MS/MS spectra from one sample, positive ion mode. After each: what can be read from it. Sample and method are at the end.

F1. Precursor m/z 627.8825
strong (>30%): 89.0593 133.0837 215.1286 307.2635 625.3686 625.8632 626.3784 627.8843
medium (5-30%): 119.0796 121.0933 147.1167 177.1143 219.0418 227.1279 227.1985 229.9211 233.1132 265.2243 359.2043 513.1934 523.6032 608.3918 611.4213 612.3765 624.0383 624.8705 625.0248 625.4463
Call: Small ions: 147.1167 C11H15+, 89.0593 C4H9O2+. It comes off at 5.7 min.

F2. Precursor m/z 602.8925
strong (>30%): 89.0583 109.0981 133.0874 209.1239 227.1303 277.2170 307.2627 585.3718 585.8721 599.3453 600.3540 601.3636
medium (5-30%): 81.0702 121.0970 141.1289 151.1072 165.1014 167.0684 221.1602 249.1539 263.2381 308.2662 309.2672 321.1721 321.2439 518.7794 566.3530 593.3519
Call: Small ions: 151.1072 C5H15N2O3+, 121.0970 C4H13N2O2+, 81.0702 C6H9+. It comes off at 5.8 min.

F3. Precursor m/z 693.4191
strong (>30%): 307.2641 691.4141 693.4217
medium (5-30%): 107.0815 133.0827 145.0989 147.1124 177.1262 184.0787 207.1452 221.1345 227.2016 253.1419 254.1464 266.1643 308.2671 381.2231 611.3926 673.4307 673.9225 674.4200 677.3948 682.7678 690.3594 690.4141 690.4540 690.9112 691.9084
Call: Small ions: 147.1124 C6H15N2O2+, 107.0815 C3H11N2O2+. It comes off at 5.8 min.

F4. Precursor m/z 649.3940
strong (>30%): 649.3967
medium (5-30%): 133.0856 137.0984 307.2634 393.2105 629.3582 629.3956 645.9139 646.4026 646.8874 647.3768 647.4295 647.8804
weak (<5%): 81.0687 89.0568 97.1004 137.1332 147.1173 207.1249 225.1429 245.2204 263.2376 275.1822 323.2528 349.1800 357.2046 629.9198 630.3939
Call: Small ions: 147.1173 C11H15+, 133.0856 C6H13O3+, 97.1004 C7H13+. It comes off at 5.8 min.

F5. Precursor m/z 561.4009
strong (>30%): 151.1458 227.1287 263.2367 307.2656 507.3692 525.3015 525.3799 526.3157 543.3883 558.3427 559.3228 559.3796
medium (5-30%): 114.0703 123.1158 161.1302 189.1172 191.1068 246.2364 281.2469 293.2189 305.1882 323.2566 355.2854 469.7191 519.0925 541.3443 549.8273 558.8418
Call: Losses from the precursor: H2O to 543.3883, 2 H2O to 525.3799, 3 H2O to 507.3692. It comes off at 5.8 min.

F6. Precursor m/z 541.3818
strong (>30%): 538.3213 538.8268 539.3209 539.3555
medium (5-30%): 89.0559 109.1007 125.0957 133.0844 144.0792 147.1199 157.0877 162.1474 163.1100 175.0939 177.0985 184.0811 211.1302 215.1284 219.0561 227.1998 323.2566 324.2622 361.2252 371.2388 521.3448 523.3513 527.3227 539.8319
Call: Small ions: 125.0957 C8H13O+, 109.1007 C8H13+. It comes off at 6.0 min.

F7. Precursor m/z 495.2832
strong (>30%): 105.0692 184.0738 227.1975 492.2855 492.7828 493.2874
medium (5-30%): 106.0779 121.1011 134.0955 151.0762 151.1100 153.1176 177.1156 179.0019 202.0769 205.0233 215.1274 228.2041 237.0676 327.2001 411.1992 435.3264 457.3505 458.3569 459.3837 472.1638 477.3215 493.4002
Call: Small ions: 134.0955 C9H12N+, 121.1011 C9H13+, 105.0692 C8H9+. It comes off at 6.0 min.

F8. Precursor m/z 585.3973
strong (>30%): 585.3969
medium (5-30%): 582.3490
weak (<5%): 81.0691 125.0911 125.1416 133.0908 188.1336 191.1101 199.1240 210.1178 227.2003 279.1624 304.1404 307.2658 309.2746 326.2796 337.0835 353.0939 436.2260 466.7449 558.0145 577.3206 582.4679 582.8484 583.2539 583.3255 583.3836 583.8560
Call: Small ions: 81.0691 C6H9+. It comes off at 6.0 min.
